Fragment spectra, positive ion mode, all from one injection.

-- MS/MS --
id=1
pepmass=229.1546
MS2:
[70.0660, 18] C4H8N+
[96.0812, 6] C6H10N+
[114.0552, 9] C5H8NO2+
[114.0918, 6] C6H12NO+
[124.0395, 5] C6H6NO2+
[124.0749, 6] C7H10NO+
[126.0918, 5] C7H12NO+
[142.0861, 100] C7H12NO2+ (loss of C4H9NO)
[143.0892, 5]
[229.1549, 87] C11H21N2O3+ precursor
Tentatively Tmap, CC(C(=O)N1CCCC1C(=O)[O-])[N+](C)(C)C (C11H21N2O3, [M]+). RT = 21 s.
Ranked candidates for C11H20N2O3 [M]+: Tmap, CC(C(=O)N1CCCC1C(=O)[O-])[N+](C)(C)C: 0.57 | other: 0.43

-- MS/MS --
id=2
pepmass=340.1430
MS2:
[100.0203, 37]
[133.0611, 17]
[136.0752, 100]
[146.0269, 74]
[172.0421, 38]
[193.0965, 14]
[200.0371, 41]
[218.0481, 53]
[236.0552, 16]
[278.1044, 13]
Unknown. RT = 27 s

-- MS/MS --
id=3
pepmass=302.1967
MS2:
[81.0704, 8] C6H9+
[84.0793, 4]
[86.0970, 6] C5H12N+
[95.0846, 7] C7H11+
[102.0913, 100] C5H12NO+
[103.0948, 6]
[123.1168, 43] C9H15+
[128.1068, 8] C7H14NO+
[131.0019, 6]
[302.1957, 30] C15H28NO5+ precursor
Tentatively CC1(C)CC(OC(=O)CCC(=O)O)CC(C)(C)N1CCO (C15H27NO5, [M+H]+). RT = 48 s.
Ranked candidates for C15H27NO5 [M+H]+: CC1(C)CC(OC(=O)CCC(=O)O)CC(C)(C)N1CCO: 0.64 | CC1(C)CC(O)CC(C)(C)N1CCOC(=O)CCC(=O)O: 0.05 | CCON1C(C)(C)CC(OC(=O)CCC(=O)O)CC1(C)C: 0.04 | CC(O)N1C(C)(C)CC(OC(=O)CCC(=O)O)CC1(C)C: 0.03 | other: 0.24

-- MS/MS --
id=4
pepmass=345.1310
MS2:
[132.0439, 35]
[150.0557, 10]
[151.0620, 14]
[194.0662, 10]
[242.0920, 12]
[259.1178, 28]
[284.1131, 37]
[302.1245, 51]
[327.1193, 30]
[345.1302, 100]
Losses from the precursor: H2O to 327.1193, HNCO to 302.1245. RT = 59 s

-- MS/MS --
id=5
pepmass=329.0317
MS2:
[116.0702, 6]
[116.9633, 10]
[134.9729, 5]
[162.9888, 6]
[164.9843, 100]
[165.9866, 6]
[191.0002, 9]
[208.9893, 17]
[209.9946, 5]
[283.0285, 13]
Reads as inorganic or metal-containing ion. RT = 60 s

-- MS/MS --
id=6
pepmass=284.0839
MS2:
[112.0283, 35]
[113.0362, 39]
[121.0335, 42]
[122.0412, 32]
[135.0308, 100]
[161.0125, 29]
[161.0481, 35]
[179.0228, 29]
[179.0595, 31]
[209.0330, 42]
Not annotated. RT = 76 s

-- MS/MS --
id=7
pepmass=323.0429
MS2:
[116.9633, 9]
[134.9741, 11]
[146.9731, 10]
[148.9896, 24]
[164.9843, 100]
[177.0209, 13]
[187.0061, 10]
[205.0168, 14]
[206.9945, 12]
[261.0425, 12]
Candidate ion formulas, none certain: C11H15O9S+, score 0.43. RT = 82 s

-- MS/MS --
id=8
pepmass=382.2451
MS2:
[110.0707, 100] C5H8N3+
[111.0723, 6]
[149.0140, 5]
[178.1340, 65] C10H16N3+
[179.1355, 8]
[206.1294, 6] C11H16N3O+
[223.1546, 69] C11H19N4O+
[224.1572, 10]
[251.1514, 12] C14H21NO3+•
[382.2484, 6] C18H32N5O4+ precursor
Tentatively CCC(C)C(NC(=O)C(NC(=O)C(N)Cc1cnc[nH]1)C(C)CC)C(=O)O or a related isomer (C18H31N5O4, [M+H]+). Class: Polypeptides. RT = 87 s.
Ranked candidates for C18H31N5O4 [M+H]+: CC(C)CC(NC(=O)C(CC(C)C)NC(=O)C(N)Cc1cnc[nH]1)C(=O)O: 0.16 | CCC(C)C(NC(=O)C(CC(C)C)NC(=O)C(N)Cc1cnc[nH]1)C(=O)O: 0.08 | CCC(C)C(NC(=O)C(NC(=O)C(N)Cc1cnc[nH]1)C(C)CC)C(=O)O: 0.08 | CCC(C)C(NC(=O)C(N)Cc1cnc[nH]1)C(=O)NC(CC(C)C)C(=O)O: 0.06 | other: 0.62

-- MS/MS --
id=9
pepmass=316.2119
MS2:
[99.0441, 14] C5H7O2+
[102.0911, 8] C5H12NO+
[115.0391, 22] C5H7O3+
[144.0660, 7] C6H10NO3+
[159.0655, 56] C7H11O4+
[165.0537, 18] C9H9O3+
[176.0923, 16] C7H14NO4+
[216.1228, 100] C10H18NO4+
[217.1257, 9]
[316.2112, 25] C16H30NO5+ precursor
Tentatively COC(=O)CCC(=O)OCCN1C(C)(C)CC(O)CC1(C)C (C16H29NO5, [M+H]+). RT = 92 s.
Ranked candidates for C16H29NO5 [M+H]+: COC(=O)CCC(=O)OCCN1C(C)(C)CC(O)CC1(C)C: 0.63 | C=C(CC(=O)OC)OOCCN1C(C)(C)CC(O)CC1(C)C: 0.06 | COC(=O)CCC(=O)OCCN1C(C)(C)CCC(O)C1(C)C: 0.03 | other: 0.28

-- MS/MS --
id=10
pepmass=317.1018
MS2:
[123.0438, 29] C7H7O2+
[141.0556, 22]
[147.0437, 24] C9H7O2+
[153.0549, 6] C8H9O3+
[159.0653, 6] C7H11O4+
[161.0634, 5]
[163.0405, 5]
[165.0547, 100] C9H9O3+
[166.0564, 5]
[207.0650, 5] C11H11O4+
Ion C17H17O6+, likely [M+H]+ of C17H16O6; structure open. RT = 122 s

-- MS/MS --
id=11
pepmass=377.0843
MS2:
[135.0446, 18] C8H7O2+
[145.0274, 11] C9H5O2+
[163.0380, 86] C9H7O3+
[164.0422, 11]
[165.0530, 29]
[185.0192, 8]
[197.0427, 9] C7H10NaO5+
[215.0536, 26] C9H11O6+
[359.0710, 7]
[377.0833, 100] C16H18NaO9+ precursor
Tentatively Chlorogenic Acid, O=C(C=Cc1ccc(O)c(O)c1)OC1CC(O)(C(=O)O)CC(O)C1O (C16H18O9, [M+Na]+). RT = 126 s.
Ranked candidates for C16H18O9 [M+Na]+: Chlorogenic Acid, O=C(C=Cc1ccc(O)c(O)c1)OC1CC(O)(C(=O)O)CC(O)C1O: 0.68 | Cryptochlorogenic acid, O=C(C=Cc1ccc(O)c(O)c1)OC1C(O)CC(O)(C(=O)O)CC1O: 0.15 | 1-Caffeoylquinic acid, O=C(C=Cc1ccc(O)c(O)c1)OC1(C(=O)O)CC(O)C(O)C(O)C1: 0.03 | other: 0.14

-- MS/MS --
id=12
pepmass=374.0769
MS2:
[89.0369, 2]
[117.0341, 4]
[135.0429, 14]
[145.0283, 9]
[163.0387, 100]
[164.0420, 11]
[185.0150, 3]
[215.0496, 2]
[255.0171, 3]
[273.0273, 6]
Unassigned. RT = 128 s

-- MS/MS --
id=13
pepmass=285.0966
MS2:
[69.0350, 8]
[79.0554, 33]
[81.0334, 6] C5H5O+
[85.0283, 67] C4H5O2+
[97.0281, 32] C5H5O2+
[105.0341, 14] C7H5O+
[109.0281, 15] C6H5O2+
[123.0436, 100] C7H7O2+
[127.0387, 34] C6H7O3+
[145.0498, 41] C6H9O4+
[M+H]+ of C13H16O7; probably Benzoyl-beta-D-glucoside, O=C(OC1OC(CO)C(O)C(O)C1O)c1ccccc1 or a near isomer. Class: Organooxygen compounds. RT = 132 s.
Ranked candidates for C13H16O7 [M+H]+: Benzoyl-beta-D-glucoside, O=C(OC1OC(CO)C(O)C(O)C1O)c1ccccc1: 0.75 | other: 0.25

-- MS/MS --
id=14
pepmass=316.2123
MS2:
[81.0703, 12] C6H9+
[84.0809, 8] C5H10N+
[102.0910, 100] C5H12NO+
[115.0382, 12] C5H7O3+
[123.0436, 9] C7H7O2+
[123.1160, 35] C9H15+
[147.0449, 10]
[165.0540, 28] C9H9O3+
[191.0244, 5]
[316.2132, 28] C16H30NO5+ precursor
Ion C16H30NO5+, likely [M+H]+ of C16H29NO5; structure open. RT = 139 s.
Ranked candidates for C16H29NO5 [M+H]+: COC(=O)CCC(=O)OCCN1C(C)(C)CC(O)CC1(C)C: 0.11 | CC1(C)CC(OC(=O)CCCC(=O)O)CC(C)(C)N1CCO (in silico): 0.03 | COC(=O)CCC(=O)OC1CC(C)(C)N(CCO)C(C)(C)C1 (in silico): 0.03 | other: 0.83

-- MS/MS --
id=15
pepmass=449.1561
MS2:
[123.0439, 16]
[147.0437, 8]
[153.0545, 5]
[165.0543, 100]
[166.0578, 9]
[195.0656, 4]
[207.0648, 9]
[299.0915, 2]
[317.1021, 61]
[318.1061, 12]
Candidate ion formulas, none certain: C21H25N2O9+, score 0.51. Top candidate: [M+H]+ of C21H24N2O9. Under C21H25N2O9+: assigned ions: 317.1021 C17H17O6+, 207.0648 C11H11O4+, 195.0656 C10H11O4+, 165.0543 C9H9O3+, 153.0545 C8H9O3+, 147.0437 C9H7O2+, 123.0439 C7H7O2+. RT = 142 s

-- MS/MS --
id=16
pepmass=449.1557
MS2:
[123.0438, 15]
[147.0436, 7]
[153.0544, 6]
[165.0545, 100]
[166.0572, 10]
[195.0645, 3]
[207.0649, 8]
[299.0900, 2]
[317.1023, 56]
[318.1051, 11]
Candidate ion formulas, none certain: C21H25N2O9+, score 0.56. Top candidate: [M+H]+ of C21H24N2O9. Under C21H25N2O9+: fragment formulas: 317.1023 C17H17O6+, 207.0649 C11H11O4+, 165.0545 C9H9O3+, 153.0544 C8H9O3+, 147.0436 C9H7O2+, 123.0438 C7H7O2+. RT = 144 s

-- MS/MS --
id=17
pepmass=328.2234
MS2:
[70.0642, 10] C4H8N+
[72.0818, 31]
[86.0962, 50] C5H12N+
[116.0712, 100] C5H10NO2+
[147.0433, 10] C9H7O2+
[154.0850, 17] C8H12NO2+
[164.9830, 10]
[185.1656, 63] C10H21N2O+
[213.1629, 10]
[229.1540, 22] C11H21N2O3+ (loss of C5H9NO)
Tentatively Leu-Val-Pro, CC(C)CC(N)C(=O)NC(C(=O)N1CCCC1C(=O)O)C(C)C or a related isomer (C16H29N3O4, [M+H]+). Class: Carboxylic acids and derivatives. RT = 149 s.
Ranked candidates for C16H29N3O4 [M+H]+: Ile-Val-Pro, CCC(C)C(N)C(=O)NC(C(=O)N1CCCC1C(=O)O)C(C)C: 0.10 | Val-Ile-Pro, CCC(C)C(NC(=O)C(N)C(C)C)C(=O)N1CCCC1C(=O)O: 0.08 | Leu-Val-Pro, CC(C)CC(N)C(=O)NC(C(=O)N1CCCC1C(=O)O)C(C)C: 0.06 | Val-Leu-Pro, CC(C)CC(NC(=O)C(N)C(C)C)C(=O)N1CCCC1C(=O)O: 0.04 | other: 0.72

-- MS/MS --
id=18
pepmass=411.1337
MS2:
[106.0648, 21] C7H8N+
[124.0866, 47] C6H10N3+
[196.0966, 26] C10H14NO3+
[204.0438, 73]
[208.0960, 22] C11H14NO3+
[222.0757, 100] C11H12NO4+
[224.0910, 46] C11H14NO4+
[240.0863, 22] C11H14NO5+
[288.0539, 21] C11H14NO6S+
[411.1335, 54] C17H23N4O6S+ precursor
Ion C17H23N4O6S+, likely [M+H]+ of C17H22N4O6S; structure open. RT = 152 s.
Ranked candidates for C17H22N4O6S [M+H]+: Cc1cc(C)nc(NS(=O)(=O)c2ccc(NCC(=O)C(O)C(O)CO)cc2)n1 (in silico): 0.11 | other: 0.89

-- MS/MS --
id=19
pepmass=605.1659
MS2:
[123.0442, 12] C7H7O2+
[139.0378, 17] C7H7O3+
[153.0544, 100] C8H9O3+
[163.0388, 41] C9H7O3+
[193.0492, 20] C10H9O4+
[297.0762, 27] C17H13O5+
[301.0718, 38] C16H13O6+
[313.0696, 25] C17H13O6+
[315.0861, 33] C17H15O6+
[435.1086, 17] C24H19O8+
Ion C32H29O12+, likely [M+H]+ of C32H28O12; structure open. Class: Flavonoids. RT = 160 s

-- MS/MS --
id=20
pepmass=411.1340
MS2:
[106.0638, 25]
[124.0858, 42] C6H10N3+
[204.0434, 64]
[206.0823, 21]
[208.0960, 17] C11H14NO3+
[222.0758, 100] C11H12NO4+
[224.0920, 55] C11H14NO4+
[240.0855, 17] C11H14NO5+
[288.0544, 20] C11H14NO6S+
[411.1331, 53] C17H23N4O6S+ precursor
Ion C17H23N4O6S+, likely [M+H]+ of C17H22N4O6S; structure open. RT = 160 s.
Ranked candidates for C17H22N4O6S [M+H]+: Cc1cc(C)nc(NS(=O)(=O)c2ccc(NCC(=O)C(O)C(O)CO)cc2)n1 (in silico): 0.11 | other: 0.89

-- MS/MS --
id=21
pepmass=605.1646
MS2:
[123.0443, 10] C7H7O2+
[135.0430, 10] C8H7O2+
[139.0393, 12] C7H7O3+
[153.0548, 100] C8H9O3+
[163.0388, 39] C9H7O3+
[193.0502, 12] C10H9O4+
[297.0738, 18] C17H13O5+
[301.0701, 14] C16H13O6+
[313.0697, 10] C17H13O6+
[315.0869, 23] C17H15O6+
Ion C32H29O12+, likely [M+H]+ of C32H28O12; structure open. Class: Flavonoids. RT = 163 s

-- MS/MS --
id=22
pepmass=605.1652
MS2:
[123.0444, 17] C7H7O2+
[153.0548, 100] C8H9O3+
[163.0383, 45] C9H7O3+
[193.0504, 15] C10H9O4+
[273.0733, 14]
[297.0743, 19] C17H13O5+
[301.0690, 28] C16H13O6+
[313.0718, 17] C17H13O6+
[315.0854, 21] C17H15O6+
[435.1075, 16] C24H19O8+
Ion C32H29O12+, likely [M+H]+ of C32H28O12; structure open. Class: Flavonoids. RT = 167 s

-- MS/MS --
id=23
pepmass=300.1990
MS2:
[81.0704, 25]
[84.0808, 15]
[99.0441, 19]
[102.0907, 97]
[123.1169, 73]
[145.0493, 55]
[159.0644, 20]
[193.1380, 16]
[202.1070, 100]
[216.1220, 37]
Probably not a sample metabolite as such: magnesium adduct ion, MgC12H31NO4Na+. RT = 178 s

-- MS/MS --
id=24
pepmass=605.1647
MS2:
[123.0431, 13] C7H7O2+
[153.0543, 100] C8H9O3+
[163.0387, 35] C9H7O3+
[193.0495, 27] C10H9O4+
[259.0587, 9] C14H11O5+
[297.0762, 17] C17H13O5+
[301.0702, 35] C16H13O6+
[313.0684, 13] C17H13O6+
[315.0858, 21] C17H15O6+
[435.1040, 13]
Ion C32H29O12+, likely [M+H]+ of C32H28O12; structure open. Class: Flavonoids. RT = 180 s

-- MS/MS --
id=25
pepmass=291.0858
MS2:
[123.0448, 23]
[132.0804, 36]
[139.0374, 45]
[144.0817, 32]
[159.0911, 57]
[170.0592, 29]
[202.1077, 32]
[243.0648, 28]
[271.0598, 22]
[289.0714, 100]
Probably not a sample metabolite as such: calcium adduct ion, CaC9H19N2O6+. RT = 181 s

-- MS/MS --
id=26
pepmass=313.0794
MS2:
[119.0488, 12] C8H7O+
[123.0450, 42]
[131.0003, 22]
[145.0502, 15] C6H9O4+
[147.0441, 24] C9H7O2+
[149.0117, 31]
[156.1376, 15]
[165.0543, 100] C9H9O3+
[167.0224, 24]
[202.1058, 16]
Tentative composition C14H14N2NaO5+. Another ion of the same compound would help confirm this. RT = 189 s

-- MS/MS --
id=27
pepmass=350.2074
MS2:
[84.0809, 9] C5H10N+
[99.0431, 10] C5H7O2+
[102.0914, 10] C5H12NO+
[120.0809, 10] C8H10N+
[123.1172, 23] C9H15+
[143.0940, 14]
[145.0499, 50] C6H9O4+
[202.1064, 100] C9H16NO4+
[203.1104, 15]
[216.1215, 22] C10H18NO4+
Tentative composition C18H28N3O4+. Another ion of the same compound would help confirm this. RT = 191 s

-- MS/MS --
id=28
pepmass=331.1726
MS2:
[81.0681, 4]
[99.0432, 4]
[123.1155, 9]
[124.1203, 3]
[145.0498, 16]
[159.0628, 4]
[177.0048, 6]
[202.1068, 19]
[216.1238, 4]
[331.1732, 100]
The ion is C14H28NaO7+. Another ion of the same compound would help confirm this. RT = 194 s

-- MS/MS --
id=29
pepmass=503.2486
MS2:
[133.0638, 14] C9H9O+
[133.1012, 89] C10H13+
[135.0808, 17] C9H11O+
[137.0952, 71] C9H13O+
[149.1326, 26] C11H17+
[191.0699, 37] C11H11O3+
[191.1427, 81] C13H19O+
[192.1474, 13]
[209.1523, 58] C13H21O2+
[343.1180, 100]
Ion C24H39O11+, likely [M+H]+ of C24H38O11; structure open. Class: Fatty Acyls. RT = 202 s

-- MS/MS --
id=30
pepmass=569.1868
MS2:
[97.0283, 6] C5H5O2+
[107.0490, 87] C7H7O+
[108.0523, 7]
[115.0386, 6] C5H7O3+
[127.0387, 4] C6H7O3+
[149.0592, 9] C9H9O2+
[169.0495, 39] C8H9O4+
[275.0914, 100] C15H15O5+
[276.0950, 17]
[317.1016, 5] C17H17O6+
Ion C26H33O14+, likely [M+H]+ of C26H32O14; structure open. Class: Flavonoids. RT = 207 s.
Ranked candidates for C26H32O14 [M+H]+: O=C(CCc1ccc(O)cc1)c1c(O)cc(O)cc1OC1OC(COC2OCC(O)C(O)C2O)C(O)C(O)C1O: 0.30 | Phloretin xylosyl-galactoside, O=C(CCc1ccc(O)cc1)c1c(O)cc(O)cc1OC1OC(CO)C(O)C(O)C1OC1OC(CO)C(O)C1O: 0.04 | other: 0.66

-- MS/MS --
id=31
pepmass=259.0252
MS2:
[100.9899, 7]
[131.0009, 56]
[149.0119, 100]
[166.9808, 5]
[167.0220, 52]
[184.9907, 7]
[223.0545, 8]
Reads as metal adduct ion. RT = 266 s

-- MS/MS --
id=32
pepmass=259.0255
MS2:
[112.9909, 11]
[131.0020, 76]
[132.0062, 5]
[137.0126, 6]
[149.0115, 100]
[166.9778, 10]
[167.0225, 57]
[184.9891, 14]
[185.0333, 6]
Reads as metal adduct ion. RT = 300 s

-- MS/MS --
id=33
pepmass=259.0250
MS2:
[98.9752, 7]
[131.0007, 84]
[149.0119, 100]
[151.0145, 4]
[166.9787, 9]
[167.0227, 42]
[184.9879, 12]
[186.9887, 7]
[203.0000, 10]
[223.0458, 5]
Reads as metal adduct ion. RT = 308 s

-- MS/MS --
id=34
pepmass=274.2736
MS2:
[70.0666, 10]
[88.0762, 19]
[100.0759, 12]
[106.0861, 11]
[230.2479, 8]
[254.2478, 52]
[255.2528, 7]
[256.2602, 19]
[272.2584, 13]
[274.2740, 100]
The ion is C16H36NO2+. RT = 321 s

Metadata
Source given for the study: food metagenome
Mass spectrometer: maXis
Preparation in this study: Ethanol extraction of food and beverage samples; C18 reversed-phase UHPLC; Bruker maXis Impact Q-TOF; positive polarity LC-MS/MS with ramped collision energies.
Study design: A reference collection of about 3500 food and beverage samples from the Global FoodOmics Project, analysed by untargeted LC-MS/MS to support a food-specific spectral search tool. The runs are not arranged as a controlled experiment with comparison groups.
Material: food and beverage
Extract: ethanol
Method: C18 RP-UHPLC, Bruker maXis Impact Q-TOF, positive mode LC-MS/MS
Data set: Global Foodomics dataset 3500
